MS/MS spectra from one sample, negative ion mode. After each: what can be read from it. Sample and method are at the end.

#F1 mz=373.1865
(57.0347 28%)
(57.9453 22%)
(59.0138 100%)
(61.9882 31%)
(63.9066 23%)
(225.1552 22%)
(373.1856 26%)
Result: Ion formula probably C18H29O8-. A better scan would help confirm this. Retention time: 19.1 min. Energy setting: 30.
Peaks: 57.0347 = C3H5O-; 59.0138 = C2H3O2-; 373.1856 = C18H29O8- precursor

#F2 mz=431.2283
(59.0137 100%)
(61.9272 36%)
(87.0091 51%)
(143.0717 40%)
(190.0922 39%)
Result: The ion is C21H35O9-. A better scan would help confirm this. Retention time: 19.1 min. Energy setting: 30.
Peaks: 59.0137 = C2H3O2-; 87.0091 = C3H3O3-; 143.0717 = C7H11O3-

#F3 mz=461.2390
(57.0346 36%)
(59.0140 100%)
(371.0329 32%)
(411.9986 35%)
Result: Ion formula probably C22H37O10-. The spectrum may be mixed. Retention time: 19.1 min. Energy setting: 30.
Peaks: 57.0346 = C3H5O-; 59.0140 = C2H3O2-

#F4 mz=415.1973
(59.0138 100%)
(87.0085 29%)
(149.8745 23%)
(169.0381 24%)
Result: The ion is C20H31O9-. A better scan would help confirm this. The spectrum may be mixed. Retention time: 19.1 min. Energy setting: 30.
Peaks: 59.0138 = C2H3O2-; 87.0085 = C3H3O3-

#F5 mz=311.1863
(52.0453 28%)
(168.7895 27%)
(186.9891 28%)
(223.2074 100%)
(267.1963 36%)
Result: Tentatively COC(C)(C)CCCC(C)CC=C(C(=O)O)C(C)=CC(=O)O (C17H28O5, [M-H]-). The spectrum may be mixed. Retention time: 19.1 min. Energy setting: 30.
Peaks: 223.2074 = C15H27O- (loss of C2O4); 267.1963 = C16H27O3- (loss of CO2)
Structure candidates for C17H28O5 [M-H]-, most likely first: COC(C)(C)CCCC(C)CC=C(C(=O)O)C(C)=CC(=O)O: 52%; 5-oxo-2-(1-oxododecan-2-yl)oxolane-2-carboxylic acid, CCCCCCCCCCC(C=O)C1(C(=O)O)CCC(=O)O1: 6%; none of these: 42%

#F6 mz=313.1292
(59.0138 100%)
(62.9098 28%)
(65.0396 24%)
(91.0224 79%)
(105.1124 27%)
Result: The ion is C15H21O7-. This ion alone may not settle the call. The spectrum may be mixed. Retention time: 19.1 min. Energy setting: 30.

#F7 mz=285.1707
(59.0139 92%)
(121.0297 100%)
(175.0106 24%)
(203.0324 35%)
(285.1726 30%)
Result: Ion formula probably C15H25O5-. The spectrum may be mixed. Retention time: 19.1 min. Energy setting: 30.
Peaks: 59.0139 = C2H3O2-; 121.0297 = C7H5O2- (loss of C8H20O3); 285.1726 = C15H25O5- precursor

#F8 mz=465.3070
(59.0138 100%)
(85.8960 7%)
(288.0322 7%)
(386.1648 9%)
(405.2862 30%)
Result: Neutral losses: C2H4O2 to 405.2862. Ranked ion formulas (unconfirmed): C23H45O9- 0.71. Top candidate: [M-H]- of C23H46O9. Under C23H45O9-: peaks explained: 405.2862 C21H41O7-, 59.0138 C2H3O2-. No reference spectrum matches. Retention time: 19.1 min. Energy setting: 30.

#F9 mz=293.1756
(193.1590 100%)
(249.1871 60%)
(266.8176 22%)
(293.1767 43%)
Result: Likely formula C17H26O4 ([M-H]-, ion C17H25O4-). Retention time: 19.1 min. Energy setting: 30.
Peaks: 193.1590 = C13H21O- (loss of C4H4O3); 293.1767 = C17H25O4- precursor

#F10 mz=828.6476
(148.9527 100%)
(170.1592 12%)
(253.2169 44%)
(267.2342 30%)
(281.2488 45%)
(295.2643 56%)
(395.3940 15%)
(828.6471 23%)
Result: Likely formula C47H92NO8P ([M-H]-, ion C47H91NO8P-). The spectrum may be mixed. Retention time: 19.1 min. Energy setting: 30.
Peaks: 148.9527 = C2NO5P-•; 253.2169 = C16H29O2-; 281.2488 = C18H33O2-; 295.2643 = C19H35O2-; 828.6471 = C47H91NO8P- precursor

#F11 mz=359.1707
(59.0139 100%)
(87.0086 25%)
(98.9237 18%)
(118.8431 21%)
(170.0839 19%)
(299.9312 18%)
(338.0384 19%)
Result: Ion formula probably C17H27O8-. Retention time: 19.1 min. Energy setting: 30.
Peaks: 59.0139 = C2H3O2-; 87.0086 = C3H3O3-

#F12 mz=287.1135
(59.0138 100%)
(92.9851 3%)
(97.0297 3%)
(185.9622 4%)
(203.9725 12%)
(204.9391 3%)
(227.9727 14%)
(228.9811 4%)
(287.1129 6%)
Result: Ion formula probably C13H19O7-. The spectrum may be mixed. Retention time: 19.1 min. Energy setting: 30.
Peaks: 59.0138 = C2H3O2-; 287.1129 = C13H19O7- precursor

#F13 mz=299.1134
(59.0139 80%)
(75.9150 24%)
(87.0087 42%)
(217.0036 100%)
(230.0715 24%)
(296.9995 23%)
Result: Ion formula probably C14H19O7-. A better scan would help confirm this. The spectrum may be mixed. Retention time: 19.1 min. Energy setting: 30.

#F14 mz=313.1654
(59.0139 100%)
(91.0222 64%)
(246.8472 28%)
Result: Ion formula probably C16H25O6-. The spectrum may be mixed. Retention time: 19.1 min. Energy setting: 30.
Peaks: 59.0139 = C2H3O2-

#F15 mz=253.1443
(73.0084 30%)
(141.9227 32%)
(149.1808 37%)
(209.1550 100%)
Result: Likely formula C14H22O4 ([M-H]-, ion C14H21O4-). The spectrum may be mixed. Retention time: 19.1 min. Energy setting: 30.
Peaks: 209.1550 = C13H21O2- (loss of CO2)
Structure candidates for C14H22O4 [M-H]-, most likely first: C=C1C(=O)OC(CCCCCCCC)C1C(=O)O: 26%; 4-methyl-2-octyl-5-oxo-2H-furan-3-carboxylic acid, CCCCCCCCC1OC(=O)C(C)=C1C(=O)O: 4%; none of these: 70%

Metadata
Sample origin: Caenorhabditis elegans
Mass spectrometer: Thermo Orbitrap ID-X Tribrid
Preparation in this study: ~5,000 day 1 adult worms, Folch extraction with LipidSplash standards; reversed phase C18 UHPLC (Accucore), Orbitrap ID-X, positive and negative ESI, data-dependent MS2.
Run details: method: negative mode lipidomics, C18; medium: NGM plates with OP50, 51 mM NaCl; time: day 1 adult; material: whole worms (day 1 adults); genotype: wild type
Dataset: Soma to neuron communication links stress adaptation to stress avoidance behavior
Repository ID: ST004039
